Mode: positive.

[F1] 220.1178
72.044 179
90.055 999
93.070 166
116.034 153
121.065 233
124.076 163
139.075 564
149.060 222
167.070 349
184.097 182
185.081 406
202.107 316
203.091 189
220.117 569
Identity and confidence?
[M+H]+ of C9H17NO5; best candidate, uncertain: pantothenic acid, CC(C)(CO)C(O)C(=O)NCCC(=O)O. Observed at 2.2 min.
Ranked candidates for C9H17NO5 [M+H]+: 59% pantothenic acid, CC(C)(CO)C(O)C(=O)NCCC(=O)O | 13% CC(C)(CO)C(O)C(=O)OCCC(N)=O | 5% 4-(3-aminopropanoyloxy)-2-hydroxy-3,3-dimethylbutanoic acid, CC(C)(COC(=O)CCN)C(O)C(=O)O | 4% 3-[(2,4-dihydroxy-4-methylpentanoyl)amino]propanoic acid, CC(C)(O)CC(O)C(=O)NCCC(=O)O | 19% something else
Fragment ions: m/z 220.117 precursor | m/z 203.091 C9H15O5+ loss of NH3 | m/z 202.107 C9H16NO4+ loss of H2O | m/z 185.081 C9H13O4+ loss of H2O + NH3 | m/z 184.097 C9H14NO3+ loss of 2 H2O | m/z 167.070 C9H11O3+ loss of 2 H2O + NH3 | m/z 149.060 C9H9O2+ loss of H9NO3 | m/z 139.075 C8H11O2+ loss of CH7NO3 | m/z 124.076 C7H10NO+ loss of C2H8O4 | m/z 121.065 C8H9O+ loss of CH9NO4 | m/z 116.034 C4H6NO3+ | m/z 93.070 C7H9+ | m/z 90.055 C3H8NO2+ | m/z 72.044 C3H6NO+

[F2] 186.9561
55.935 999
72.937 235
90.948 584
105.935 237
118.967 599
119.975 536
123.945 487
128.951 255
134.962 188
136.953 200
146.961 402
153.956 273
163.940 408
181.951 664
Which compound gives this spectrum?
Likely inorganic or metal-containing ion. Observed at 2.2 min.

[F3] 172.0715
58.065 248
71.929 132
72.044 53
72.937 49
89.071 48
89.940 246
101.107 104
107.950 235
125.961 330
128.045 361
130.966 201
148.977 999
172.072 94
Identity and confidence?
Ion formula C6H10N3O3+; adduct and structure open. Some main peaks are unassigned, so the spectrum may be mixed. Observed at 2.3 min.

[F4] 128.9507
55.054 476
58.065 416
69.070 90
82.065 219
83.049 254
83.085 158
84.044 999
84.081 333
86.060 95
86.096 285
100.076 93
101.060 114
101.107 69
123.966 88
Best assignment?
Not annotated. Observed at 2.3 min.

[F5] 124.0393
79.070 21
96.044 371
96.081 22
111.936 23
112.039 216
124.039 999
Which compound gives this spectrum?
Likely formula C6H5NO2 ([M+H]+, ion C6H6NO2+). Observed at 2.3 min.
Fragment ions: m/z 124.039 precursor | m/z 96.044 C5H6NO+ loss of CO

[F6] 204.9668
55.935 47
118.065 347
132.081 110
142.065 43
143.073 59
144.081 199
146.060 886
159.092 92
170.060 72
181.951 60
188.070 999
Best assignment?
Likely inorganic or metal-containing ion. This scan alone may not settle the call. Observed at 2.4 min.

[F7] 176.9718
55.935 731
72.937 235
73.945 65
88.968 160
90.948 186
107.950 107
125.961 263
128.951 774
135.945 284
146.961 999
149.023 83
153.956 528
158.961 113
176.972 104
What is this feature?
Likely inorganic or metal-containing ion. Observed at 2.4 min.

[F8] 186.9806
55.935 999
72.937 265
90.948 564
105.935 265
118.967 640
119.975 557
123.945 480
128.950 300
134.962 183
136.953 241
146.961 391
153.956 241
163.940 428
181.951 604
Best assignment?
Likely inorganic or metal-containing ion. Observed at 2.4 min.

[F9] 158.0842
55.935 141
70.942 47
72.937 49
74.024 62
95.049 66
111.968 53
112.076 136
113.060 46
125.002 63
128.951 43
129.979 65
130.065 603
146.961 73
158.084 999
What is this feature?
By mass alone: 130.065 C9H8N+. Possible markers: 130.065 (indole methylene). Observed at 2.5 min.

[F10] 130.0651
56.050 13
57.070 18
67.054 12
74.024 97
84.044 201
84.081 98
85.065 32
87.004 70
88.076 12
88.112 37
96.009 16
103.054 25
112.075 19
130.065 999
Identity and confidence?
Ion formula probably C9H8N+. This spectrum alone may not be enough to confirm it. Observed at 2.5 min.

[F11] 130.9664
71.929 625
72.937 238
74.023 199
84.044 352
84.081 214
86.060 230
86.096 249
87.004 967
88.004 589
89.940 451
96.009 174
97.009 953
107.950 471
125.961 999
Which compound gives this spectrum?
Probably not a sample metabolite as such: iron adduct ion, FeC2H5NO2+. Observed at 2.6 min.

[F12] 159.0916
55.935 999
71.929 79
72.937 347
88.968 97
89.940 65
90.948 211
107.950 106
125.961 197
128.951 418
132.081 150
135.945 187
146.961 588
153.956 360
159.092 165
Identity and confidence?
Likely inorganic or metal-containing ion. Observed at 2.6 min.

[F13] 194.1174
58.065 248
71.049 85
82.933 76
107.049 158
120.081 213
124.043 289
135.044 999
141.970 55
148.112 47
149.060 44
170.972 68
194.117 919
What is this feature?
[M]+ of C11H16NO2; best candidate, uncertain: (4-carboxyphenyl)methyl-trimethylazanium, C[N+](C)(C)Cc1ccc(C(=O)O)cc1. Observed at 2.6 min.
Ranked candidates for C11H16NO2 [M]+: 53% (4-carboxyphenyl)methyl-trimethylazanium, C[N+](C)(C)Cc1ccc(C(=O)O)cc1 | 6% (3-carboxyphenyl)methyl-trimethylazanium, C[N+](C)(C)Cc1cccc(C(=O)O)c1 | 41% something else
Fragment ions: m/z 194.117 precursor | m/z 149.060 C9H9O2+ loss of C2H7N | m/z 148.112 C10H14N+ loss of CH2O2 | m/z 135.044 C8H7O2+ loss of C3H9N | m/z 120.081 C8H10N+ loss of C3H6O2 | m/z 107.049 C7H7O+ loss of C4H9NO | m/z 71.049 C4H7O+ | m/z 58.065 C3H8N+

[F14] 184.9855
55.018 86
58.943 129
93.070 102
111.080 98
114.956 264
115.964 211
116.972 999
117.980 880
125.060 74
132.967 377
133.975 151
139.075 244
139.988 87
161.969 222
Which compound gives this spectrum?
Likely inorganic or metal-containing ion. Observed at 2.6 min.

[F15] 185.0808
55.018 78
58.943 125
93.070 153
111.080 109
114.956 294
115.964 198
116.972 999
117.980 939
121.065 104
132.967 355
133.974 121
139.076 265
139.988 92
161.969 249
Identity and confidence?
Ion formula C9H13O4+; adduct and structure open. This ion alone may not settle the call. Some main peaks are unassigned, so the spectrum may be mixed. Observed at 2.8 min.

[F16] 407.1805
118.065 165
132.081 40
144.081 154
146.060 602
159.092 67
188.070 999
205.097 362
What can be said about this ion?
Likely formula C20H26N2O7 ([M+H]+, ion C20H27N2O7+). Class: Carboxylic acids and derivatives. Observed at 2.8 min.
Fragment ions: m/z 205.097 C11H13N2O2+ | m/z 188.070 C11H10NO2+ | m/z 159.092 C10H11N2+ | m/z 146.060 C9H8NO+ | m/z 144.081 C10H10N+ | m/z 132.081 C9H10N+ | m/z 118.065 C8H8N+

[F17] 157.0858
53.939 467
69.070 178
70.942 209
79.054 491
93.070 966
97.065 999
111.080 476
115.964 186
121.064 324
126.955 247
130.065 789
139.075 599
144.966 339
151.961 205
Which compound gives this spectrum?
Likely formula C8H12O3 ([M+H]+, ion C8H13O3+). Observed at 2.8 min.
Fragment ions: m/z 139.075 C8H11O2+ loss of H2O | m/z 121.064 C8H9O+ loss of 2 H2O | m/z 111.080 C7H11O+ loss of CH2O2 | m/z 97.065 C6H9O+ loss of C2H4O2 | m/z 93.070 C7H9+ loss of CH2O2 + H2O | m/z 79.054 C6H7+ loss of C2H6O3 | m/z 69.070 C5H9+ loss of C3H4O3

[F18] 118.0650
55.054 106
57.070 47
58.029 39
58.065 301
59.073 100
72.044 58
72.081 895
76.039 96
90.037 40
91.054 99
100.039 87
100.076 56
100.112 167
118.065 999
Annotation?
Ion formula C8H8N+; adduct and structure open. Observed at 2.8 min.

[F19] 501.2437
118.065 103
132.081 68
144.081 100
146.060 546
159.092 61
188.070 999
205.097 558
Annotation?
Tentative formulas, best first: C23H37N2O10+, score 0.70. Assuming C23H37N2O10+: fragments: 205.097 C11H13N2O2+, 188.070 C11H10NO2+, 159.092 C10H11N2+, 146.060 C9H8NO+, 144.081 C10H10N+, 132.081 C9H10N+, 118.065 C8H8N+. Observed at 2.8 min.

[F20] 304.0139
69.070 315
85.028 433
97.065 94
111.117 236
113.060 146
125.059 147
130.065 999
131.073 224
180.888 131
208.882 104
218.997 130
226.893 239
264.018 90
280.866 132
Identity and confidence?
By mass alone: 113.060 C6H9O2+, 97.065 C6H9O+, 85.028 C4H5O2+, 69.070 C5H9+. Tentative formulas, best first: C12H12Cl2NO4+, score 0.29. Observed at 2.8 min.

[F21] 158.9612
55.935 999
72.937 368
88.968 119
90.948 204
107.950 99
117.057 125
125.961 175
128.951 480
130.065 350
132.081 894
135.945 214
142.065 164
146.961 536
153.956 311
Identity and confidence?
Likely inorganic or metal-containing ion. Observed at 2.9 min.

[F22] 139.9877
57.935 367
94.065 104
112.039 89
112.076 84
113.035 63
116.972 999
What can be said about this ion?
Likely inorganic or metal-containing ion. This scan alone may not settle the call. Observed at 2.9 min.

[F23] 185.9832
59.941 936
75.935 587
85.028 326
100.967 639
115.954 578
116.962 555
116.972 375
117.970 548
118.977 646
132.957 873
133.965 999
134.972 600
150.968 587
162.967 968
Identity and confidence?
Likely inorganic or metal-containing ion. Observed at 2.9 min.

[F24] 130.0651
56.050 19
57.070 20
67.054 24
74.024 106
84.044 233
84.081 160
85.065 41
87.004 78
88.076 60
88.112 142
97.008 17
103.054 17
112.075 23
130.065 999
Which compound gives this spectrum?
Ion formula probably C9H8N+. This spectrum alone may not be enough to confirm it. Observed at 2.9 min.

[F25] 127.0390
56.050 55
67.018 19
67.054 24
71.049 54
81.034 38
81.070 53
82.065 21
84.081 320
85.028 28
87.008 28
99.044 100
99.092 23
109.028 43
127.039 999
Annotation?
Precursor loses H2O to 109.028, CO to 99.044, CH2O2 to 81.034. By mass alone: 109.028 C6H5O2+, 99.044 C5H7O2+, 87.008 C3H3O3+, 85.028 C4H5O2+, 81.034 C5H5O+, 71.049 C4H7O+, 67.054 C5H7+, 67.018 C4H3O+. Observed at 3.0 min.

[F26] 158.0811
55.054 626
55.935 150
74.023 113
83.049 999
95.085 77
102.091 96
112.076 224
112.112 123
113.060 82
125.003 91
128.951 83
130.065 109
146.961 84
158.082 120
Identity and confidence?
Likely formula C7H11NO3 ([M+H]+, ion C7H12NO3+). Observed at 3.0 min.
Ranked candidates for C7H11NO3 [M+H]+: 6% CC(C)=CC(=O)NCC(=O)O | 4% Tiglylglycine, CC=C(C)C(=O)NCC(=O)O | 90% something else
Fragment ions: m/z 158.082 precursor | m/z 113.060 C6H9O2+ loss of CH3NO | m/z 112.076 C6H10NO+ loss of CH2O2 | m/z 102.091 C5H12NO+ loss of C2O2 | m/z 83.049 C5H7O+ loss of C2H5NO2 | m/z 74.023 C2H4NO2+ loss of C5H8O | m/z 55.054 C4H7+

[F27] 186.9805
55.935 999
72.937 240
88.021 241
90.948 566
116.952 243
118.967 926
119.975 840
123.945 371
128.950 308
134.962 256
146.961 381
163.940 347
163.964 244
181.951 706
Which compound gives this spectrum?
Likely inorganic or metal-containing ion. Observed at 3.0 min.

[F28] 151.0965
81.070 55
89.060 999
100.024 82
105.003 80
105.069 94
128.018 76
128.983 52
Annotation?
[M+H]+ of C6H14O4; best candidate, uncertain: Triethylene glycol, OCCOCCOCCO. Observed at 3.0 min.
Ranked candidates for C6H14O4 [M+H]+: 52% Triethylene glycol, OCCOCCOCCO | 48% something else
Fragment ions: m/z 89.060 C4H9O2+ loss of C2H6O2

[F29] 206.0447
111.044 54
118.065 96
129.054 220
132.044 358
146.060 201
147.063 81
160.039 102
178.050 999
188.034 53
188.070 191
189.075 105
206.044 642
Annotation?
[M+H]+ of C10H7NO4; best candidate, uncertain: xanthurenic acid, O=C(O)c1cc(O)c2cccc(O)c2n1. Observed at 3.1 min.
Ranked candidates for C10H7NO4 [M+H]+: 60% xanthurenic acid, O=C(O)c1cc(O)c2cccc(O)c2n1 | 40% something else
Fragment ions: m/z 206.044 precursor | m/z 188.034 C10H6NO3+ loss of H2O | m/z 178.050 C9H8NO3+ loss of CO | m/z 160.039 C9H6NO2+ loss of CH2O2 | m/z 132.044 C8H6NO+ loss of C2H2O3 | m/z 118.065 C8H8N+ loss of C2O4

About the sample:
Source: Mus musculus
MS platform: Q Exactive
Genotype: Baat knockout
Extract: 70% methanol
Material: blood serum
Study: BAAT knockout mouse metabolome
Tags: Mouse, bile acid, BAAT
